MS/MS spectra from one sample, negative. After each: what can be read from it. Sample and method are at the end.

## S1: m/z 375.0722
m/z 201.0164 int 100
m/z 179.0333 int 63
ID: [M+Na-2H]- of C16H18O9; a weak lead is Chlorogenic Acid, O=C(C=Cc1ccc(O)c(O)c1)OC1CC(O)(C(=O)O)CC(O)C1O or something close to it. This ion alone may not settle the call. Confidence 0.67. tR 1.8 min. Energy setting: 30.
Peak assignments: 179.0333 C7H8NaO4-; 201.0164 C9H6NaO4-

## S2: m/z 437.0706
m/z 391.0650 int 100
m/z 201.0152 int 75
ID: The ion is C17H18NaO12-. This ion alone may not settle the call. Confidence 0.97. tR 2.1 min. Energy setting: 30.
Peak assignments: 391.0650 C16H16NaO10- (CH2O2 lost)

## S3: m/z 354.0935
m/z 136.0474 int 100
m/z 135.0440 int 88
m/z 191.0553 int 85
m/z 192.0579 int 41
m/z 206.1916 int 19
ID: The ion is C16H17O9-. Likely class: Cinnamic acids and derivatives. The selected precursor is its M+1 isotope peak. Confidence 0.95. tR 1.8 min. Energy setting: 30.

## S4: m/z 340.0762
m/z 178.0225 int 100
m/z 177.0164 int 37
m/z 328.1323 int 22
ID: The ion is C15H15O9-. The selected precursor is its M+1 isotope peak. tR 2.1 min. Energy setting: 30.

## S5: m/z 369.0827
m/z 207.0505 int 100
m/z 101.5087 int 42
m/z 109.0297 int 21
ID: C16H17O10-; most likely C16H18O10 as [M-H]-. No structure assigned. Confidence 0.99. tR 2.0 min. Energy setting: 30.
Possible structures for C16H18O10 [M-H]- (probability): O=C(C=Cc1ccc(O)c(O)c1)OC1CC(O)(C(=O)O)C(O)C(O)C1O, p=0.13; O=C(C=Cc1ccc(O)c(O)c1)OC1C(O)C(O)CC(O)(C(=O)O)C1O (in silico), p=0.06; not listed, p=0.81
Peak assignments: 109.0297 C6H5O2-; 207.0505 C7H11O7-

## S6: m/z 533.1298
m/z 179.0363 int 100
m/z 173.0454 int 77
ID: The ion is C25H25O13-. This scan alone may not settle the call. tR 2.2 min. Energy setting: 30.

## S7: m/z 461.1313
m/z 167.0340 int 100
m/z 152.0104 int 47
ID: C19H25O13-; most likely C19H26O13 as [M-H]-. No structure assigned. Confidence 0.73. tR 1.7 min. Energy setting: 30.
Peak assignments: 152.0104 C7H4O4-•; 167.0340 C8H7O4-

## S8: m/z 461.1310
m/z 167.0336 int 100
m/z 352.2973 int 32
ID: The ion is C19H25O13-. This scan alone may not settle the call. tR 1.8 min. Energy setting: 30.

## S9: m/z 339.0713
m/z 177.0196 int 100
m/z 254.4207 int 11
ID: Likely Esculin, O=c1ccc2cc(OC3OC(CO)C(O)C(O)C3O)c(O)cc2o1 or a close isomer (C15H16O9, [M-H]-). Likely class: Coumarins and derivatives. This scan alone may not settle the call. Confidence 0.89. The spectrum may be mixed. tR 2.0 min. Energy setting: 30.
Possible structures for C15H16O9 [M-H]- (probability): Esculin, O=c1ccc2cc(OC3OC(CO)C(O)C(O)C3O)c(O)cc2o1, p=0.47; Cichoriin, O=c1ccc2cc(O)c(OC3OC(CO)C(O)C(O)C3O)cc2o1, p=0.06; Daphnin, O=c1ccc2ccc(OC3OC(CO)C(O)C(O)C3O)c(O)c2o1, p=0.03; not listed, p=0.44
Peak assignments: 177.0196 C9H5O4-

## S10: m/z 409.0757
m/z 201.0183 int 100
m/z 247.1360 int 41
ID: [M-H+HCOONa]- of C15H18O9; a weak lead is Caffeic acid hexoside, O=C(C=Cc1ccc(O)c(O)c1)OC1OC(CO)C(O)C(O)C1O or something close to it. This ion alone may not settle the call. Confidence 0.63. tR 2.2 min. Energy setting: 30.

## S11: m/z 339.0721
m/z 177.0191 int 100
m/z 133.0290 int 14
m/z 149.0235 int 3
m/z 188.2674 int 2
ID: [M-H]- of C15H16O9; a weak lead is Esculin, O=c1ccc2cc(OC3OC(CO)C(O)C(O)C3O)c(O)cc2o1 or something close to it. Likely class: Coumarins and derivatives. Confidence 0.52. tR 2.2 min. Energy setting: 30.
Possible structures for C15H16O9 [M-H]- (probability): Esculin, O=c1ccc2cc(OC3OC(CO)C(O)C(O)C3O)c(O)cc2o1, p=0.52; Cichoriin, O=c1ccc2cc(O)c(OC3OC(CO)C(O)C(O)C3O)cc2o1, p=0.06; Daphnin, O=c1ccc2ccc(OC3OC(CO)C(O)C(O)C3O)c(O)c2o1, p=0.04; not listed, p=0.38
Peak assignments: 133.0290 C8H5O2-; 177.0191 C9H5O4-

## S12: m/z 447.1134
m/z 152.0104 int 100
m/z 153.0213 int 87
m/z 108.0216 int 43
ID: [M-H]- of C18H24O13; a weak lead is O=C(O)c1cc(OC2OC(CO)C(O)C(O)C2OC2OCC(O)(CO)C2O)ccc1O or something close to it. Likely class: Organooxygen compounds. Confidence 0.52. tR 1.7 min. Energy setting: 30.
Peak assignments: 108.0216 C6H4O2-•; 152.0104 C7H4O4-•

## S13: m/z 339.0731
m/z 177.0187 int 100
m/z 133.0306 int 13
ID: [M-H]- of C15H16O9; a weak lead is Esculin, O=c1ccc2cc(OC3OC(CO)C(O)C(O)C3O)c(O)cc2o1 or something close to it. Likely class: Coumarins and derivatives. Confidence 0.52. tR 2.0 min. Energy setting: 30.
Possible structures for C15H16O9 [M-H]- (probability): Esculin, O=c1ccc2cc(OC3OC(CO)C(O)C(O)C3O)c(O)cc2o1, p=0.52; Cichoriin, O=c1ccc2cc(O)c(OC3OC(CO)C(O)C(O)C3O)cc2o1, p=0.06; Daphnin, O=c1ccc2ccc(OC3OC(CO)C(O)C(O)C3O)c(O)c2o1, p=0.04; not listed, p=0.38
Peak assignments: 177.0187 C9H5O4-

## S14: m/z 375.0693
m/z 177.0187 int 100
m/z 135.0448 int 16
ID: [M+Na-2H]- of C16H18O9; best candidate, uncertain: Cryptochlorogenic acid, O=C(C=Cc1ccc(O)c(O)c1)OC1C(O)CC(O)(C(=O)O)CC1O. Likely class: Organooxygen compounds. This ion alone may not settle the call. Confidence 0.52. tR 2.1 min. Energy setting: 30.
Peak assignments: 135.0448 C8H7O2-; 177.0187 C9H5O4-

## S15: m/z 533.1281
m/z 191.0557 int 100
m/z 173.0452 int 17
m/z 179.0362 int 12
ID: C25H25O13-; most likely C25H26O13 as [M-H]-. No structure assigned. Likely class: Organooxygen compounds. Confidence 0.99. tR 1.7 min. Energy setting: 30.
Peak assignments: 173.0452 C7H9O5-; 191.0557 C7H11O6-

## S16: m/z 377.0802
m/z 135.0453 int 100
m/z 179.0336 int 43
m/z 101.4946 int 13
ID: Tentative composition C19H18ClO6-. Confidence 0.82. tR 2.0 min. Energy setting: 30.
Peak assignments: 135.0453 C8H7O2-

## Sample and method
Organism: Ipomoea batatas
Instrument: Shimadzu LCMS-9030
Method: reversed-phase C18, negative mode, Shimadzu LCMS-9030 qTOF
Material: leaves
Extract: 80% methanol
Strain: Jane
This injection: sample source: leaves Biological Replication; number: 3
Dataset: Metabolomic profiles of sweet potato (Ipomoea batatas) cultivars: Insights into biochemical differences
